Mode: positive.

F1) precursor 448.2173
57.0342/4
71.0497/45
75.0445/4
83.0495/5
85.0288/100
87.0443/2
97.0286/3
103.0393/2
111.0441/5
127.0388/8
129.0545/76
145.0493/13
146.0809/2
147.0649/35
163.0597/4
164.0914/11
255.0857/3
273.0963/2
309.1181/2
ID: Fragments: 129.0545 C6H9O3+, 85.0288 C4H5O2+, 71.0497 C4H7O+. Tentatively CC1OC(OC2C(O)C(CO)OC(OCCc3ccccc3)C2O)C(O)C(O)C1O or a related isomer (C20H30O10, [M+NH4]+). (p = 0.52). tR 255 s.
Candidates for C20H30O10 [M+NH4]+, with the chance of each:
- 0.30 2-Phenylethyl D-rutinoside, CC1OC(OCC2OC(OCCc3ccccc3)C(O)C(O)C2O)C(O)C(O)C1O
- 0.05 CC1OC(OC2C(O)C(CO)OC(OCCc3ccccc3)C2O)C(O)C(O)C1O
- 0.04 CC1OC(OC2C(OCCc3ccccc3)OC(CO)C(O)C2O)C(O)C(O)C1O
- 0.61 other

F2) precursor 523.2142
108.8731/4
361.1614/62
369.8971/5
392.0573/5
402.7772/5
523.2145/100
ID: Neutral losses: C6H10O5 to 361.1614. Ion formula C24H36NaO11+; adduct and structure open. This scan alone may not settle the call. tR 248 s.

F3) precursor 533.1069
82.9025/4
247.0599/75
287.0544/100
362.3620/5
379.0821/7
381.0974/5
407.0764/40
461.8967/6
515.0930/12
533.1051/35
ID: Likely formula C28H20O11 ([M+H]+, ion C28H21O11+). (p = 0.78). tR 226 s.

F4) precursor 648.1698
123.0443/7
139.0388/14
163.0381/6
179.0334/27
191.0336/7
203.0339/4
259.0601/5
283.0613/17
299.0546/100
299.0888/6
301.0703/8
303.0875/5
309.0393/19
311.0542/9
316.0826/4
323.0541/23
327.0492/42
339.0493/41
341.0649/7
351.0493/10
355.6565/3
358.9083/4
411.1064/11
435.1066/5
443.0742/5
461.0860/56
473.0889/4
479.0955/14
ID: Main product ions: 461.0860 C25H17O9+, 339.0493 C18H11O7+, 299.0546 C16H11O6+. Tentatively O=c1ccc2c3c(c(O)cc2o1)C(c1c(O)cc(O)c2c1OC(c1ccc(O)c(O)c1)C(O)C2)C(O)C(c1ccc(O)c(O)c1)O3 or a related isomer (C33H26O13, [M+NH4]+). (p = 0.50). tR 217 s.

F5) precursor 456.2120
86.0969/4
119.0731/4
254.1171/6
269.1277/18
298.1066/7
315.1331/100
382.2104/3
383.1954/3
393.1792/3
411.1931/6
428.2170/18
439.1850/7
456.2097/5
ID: Neutral losses: CO to 428.2170. Ion formula C24H30N3O6+; adduct and structure open. tR 240 s.

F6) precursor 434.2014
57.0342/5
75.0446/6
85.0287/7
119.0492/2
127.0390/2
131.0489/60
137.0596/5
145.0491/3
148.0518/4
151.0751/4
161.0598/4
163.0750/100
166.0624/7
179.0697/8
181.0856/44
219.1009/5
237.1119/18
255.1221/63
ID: Peaks explained: 255.1221 C13H19O5+, 163.0750 C10H11O2+. Tentatively COc1cc(C=CCO)ccc1OC(CO)COC1OC(CO)C(O)C(O)C1O or a related isomer (C19H28O10, [M+NH4]+). (p = 0.52). tR 215 s.
Candidates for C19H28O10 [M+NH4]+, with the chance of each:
- 0.28 COc1cc(C=CCO)ccc1OC(CO)COC1OC(CO)C(O)C(O)C1O
- 0.13 COc1cc(C=CCOC(CO)COC2OC(CO)C(O)C(O)C2O)ccc1O
- 0.59 other

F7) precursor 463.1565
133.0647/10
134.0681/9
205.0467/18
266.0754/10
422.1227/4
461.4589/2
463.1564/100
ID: Assigned ions: 205.0467 C9H10NaO4+, 133.0647 C9H9O+. Likely formula C21H28O10 ([M+Na]+, ion C21H28NaO10+). (p = 0.74). tR 214 s.
Candidates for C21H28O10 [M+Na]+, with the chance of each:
- 0.44 COc1cc(C(O)C(CO)Oc2c(OC)cc(C(O)C(O)CO)cc2OC)ccc1O
- 0.56 other

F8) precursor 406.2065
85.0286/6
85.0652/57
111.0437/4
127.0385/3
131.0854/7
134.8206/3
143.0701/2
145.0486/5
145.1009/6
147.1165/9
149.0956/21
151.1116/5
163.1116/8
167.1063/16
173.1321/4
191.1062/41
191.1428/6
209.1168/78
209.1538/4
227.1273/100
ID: Main product ions: 227.1273 C12H19O4+, 209.1168 C12H17O3+, 85.0652 C5H9O+. Likely 12:4+3O fatty acyl hexoside, O=C(O)CC1CCC(=O)C1CC=CCCOC1OC(CO)C(O)C(O)C1O or a close isomer (C18H28O9, [M+NH4]+). Likely class: Fatty Acyls. (p = 0.74). tR 233 s.
Candidates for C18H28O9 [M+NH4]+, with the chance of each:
- 0.35 12:4+3O fatty acyl hexoside, O=C(O)CC1CCC(=O)C1CC=CCCOC1OC(CO)C(O)C(O)C1O
- 0.09 beta-Glucopyranosyl-11-hydroxyjasmonic acid, CC(C=CCC1C(=O)CCC1CC(=O)O)OC1OC(CO)C(O)C(O)C1O
- 0.06 O=C(O)CC1CCC(=O)C1CC=CCCOC1C(CO)OC(O)C(O)C1O
- 0.03 CC(C=CCC1C(=O)CCC1CC(=O)O)OC1(O)C(CO)OCC(O)C1O
- 0.47 other

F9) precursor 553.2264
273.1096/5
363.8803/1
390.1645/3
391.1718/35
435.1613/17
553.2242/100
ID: Likely formula C25H38O12 ([M+Na]+, ion C25H38NaO12+). tR 245 s.

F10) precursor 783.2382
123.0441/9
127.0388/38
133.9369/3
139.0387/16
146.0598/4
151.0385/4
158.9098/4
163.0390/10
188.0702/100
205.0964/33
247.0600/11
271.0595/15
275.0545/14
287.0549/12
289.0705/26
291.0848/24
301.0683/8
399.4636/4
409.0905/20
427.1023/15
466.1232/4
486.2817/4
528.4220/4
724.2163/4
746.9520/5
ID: Peaks explained: 289.0705 C15H13O6+, 205.0964 C11H13N2O2+, 188.0702 C11H10NO2+, 127.0388 C6H7O3+. Best ion formula, uncertain: C41H39N2O14+. (p = 0.68). tR 199 s.

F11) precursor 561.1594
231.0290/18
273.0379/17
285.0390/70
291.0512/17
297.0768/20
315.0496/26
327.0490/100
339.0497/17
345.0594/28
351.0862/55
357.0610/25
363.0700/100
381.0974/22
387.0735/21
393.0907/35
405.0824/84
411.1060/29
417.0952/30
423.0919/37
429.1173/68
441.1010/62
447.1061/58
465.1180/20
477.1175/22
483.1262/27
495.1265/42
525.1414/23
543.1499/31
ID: Neutral losses: H2O to 543.1499, C5H8O4 to 429.1173, C6H12O6 to 381.0974. Assigned ions: 405.0824 C19H17O10+, 285.0390 C15H9O6+. Likely formula C27H28O13 ([M+H]+, ion C27H29O13+). tR 219 s.

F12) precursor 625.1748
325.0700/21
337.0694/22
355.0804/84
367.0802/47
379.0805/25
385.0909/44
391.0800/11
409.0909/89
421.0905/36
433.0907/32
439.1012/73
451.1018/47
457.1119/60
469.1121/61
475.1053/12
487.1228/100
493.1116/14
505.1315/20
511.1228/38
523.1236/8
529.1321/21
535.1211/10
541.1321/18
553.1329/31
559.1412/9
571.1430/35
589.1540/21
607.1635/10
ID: Neutral losses: 2 H2O to 589.1540. Main product ions: 523.1236 C27H23O11+, 511.1228 C26H23O11+, 487.1228 C24H23O11+. Ion formula C28H33O16+; adduct and structure open. tR 232 s.

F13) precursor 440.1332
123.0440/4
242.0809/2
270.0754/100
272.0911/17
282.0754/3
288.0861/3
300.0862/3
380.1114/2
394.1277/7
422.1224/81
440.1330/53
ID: Neutral losses: H2O to 422.1224. Main product ions: 394.1277 C22H20NO6+, 272.0911 C15H14NO4+, 270.0754 C15H12NO4+, 123.0440 C7H7O2+. Likely formula C23H21NO8 ([M+H]+, ion C23H22NO8+). (p = 0.72). tR 223 s.

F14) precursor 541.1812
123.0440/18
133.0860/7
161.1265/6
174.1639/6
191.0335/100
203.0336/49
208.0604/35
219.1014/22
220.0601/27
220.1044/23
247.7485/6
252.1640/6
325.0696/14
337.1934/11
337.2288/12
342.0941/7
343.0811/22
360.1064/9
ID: By mass alone: 133.0860 C6H13O3+, 123.0440 C7H7O2+. tR 208 s.

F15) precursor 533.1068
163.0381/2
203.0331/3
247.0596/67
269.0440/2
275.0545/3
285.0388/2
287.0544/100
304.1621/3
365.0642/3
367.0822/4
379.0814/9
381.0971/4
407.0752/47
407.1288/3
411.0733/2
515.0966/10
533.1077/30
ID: Fragment formulas: 515.0966 C28H19O10+, 287.0544 C15H11O6+, 247.0596 C13H11O5+. Likely formula C28H20O11 ([M+H]+, ion C28H21O11+). (p = 0.78). tR 247 s.

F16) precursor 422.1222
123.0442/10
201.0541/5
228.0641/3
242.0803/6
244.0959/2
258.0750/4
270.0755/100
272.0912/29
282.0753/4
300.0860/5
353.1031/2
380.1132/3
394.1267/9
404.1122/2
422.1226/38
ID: By mass alone: 123.0442 C7H7O2+. tR 223 s.

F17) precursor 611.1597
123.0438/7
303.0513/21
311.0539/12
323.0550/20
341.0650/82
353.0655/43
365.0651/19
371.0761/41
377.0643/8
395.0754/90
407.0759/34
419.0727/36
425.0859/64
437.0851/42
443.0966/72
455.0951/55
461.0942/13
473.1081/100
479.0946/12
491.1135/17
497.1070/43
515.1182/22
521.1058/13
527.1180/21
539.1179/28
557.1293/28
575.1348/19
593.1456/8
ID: Neutral losses: 3 H2O to 557.1293. Peaks explained: 473.1081 C23H21O11+, 443.0966 C22H19O10+, 341.0650 C18H13O7+. Ion formula C27H31O16+; adduct and structure open. (p = 1.00). tR 216 s.

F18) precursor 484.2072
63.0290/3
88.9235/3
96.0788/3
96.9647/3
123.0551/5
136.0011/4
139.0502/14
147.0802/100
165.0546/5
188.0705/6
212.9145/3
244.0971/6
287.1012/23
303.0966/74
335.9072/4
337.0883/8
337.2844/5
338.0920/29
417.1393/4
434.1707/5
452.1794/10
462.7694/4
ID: By mass alone: 147.0802 C10H11O+, 139.0502 C6H7N2O2+. tR 251 s.

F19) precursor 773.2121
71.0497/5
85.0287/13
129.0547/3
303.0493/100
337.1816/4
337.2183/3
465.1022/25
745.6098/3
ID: Fragments: 465.1022 C21H21O12+, 303.0493 C15H11O7+. Likely formula C33H40O21 ([M+H]+, ion C33H41O21+). (p = 1.00). tR 207 s.
Candidates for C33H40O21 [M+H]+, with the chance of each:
- 0.08 CC1OC(OC2C(Oc3c(-c4ccc(O)c(O)c4)oc4cc(OC5OC(CO)C(O)C(O)C5O)cc(O)c4c3=O)OC(CO)C(O)C2O)C(O)C(O)C1O
- 0.04 CC1OC(OCC2OC(Oc3c(-c4ccc(O)cc4)oc4cc(O)c(OC5OC(CO)C(O)C(O)C5O)c(O)c4c3=O)C(O)C(O)C2O)C(O)C(O)C1O
- 0.03 CC1OC(OCC2OC(Oc3cc(O)c4c(=O)c(OC5OC(CO)C(O)C(O)C5O)c(-c5ccc(O)c(O)c5)oc4c3)C(O)C(O)C2O)C(O)C(O)C1O
- 0.85 other

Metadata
Organism or sample type: Cinnamomum verum
Instrument: Orbitrap Fusion
Study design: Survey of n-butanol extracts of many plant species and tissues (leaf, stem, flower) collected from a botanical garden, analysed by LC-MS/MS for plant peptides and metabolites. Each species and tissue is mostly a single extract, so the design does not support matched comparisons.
Material: stem
Setting: botanical garden, adult live plants
Study: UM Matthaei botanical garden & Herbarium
Tags: Plant peptides
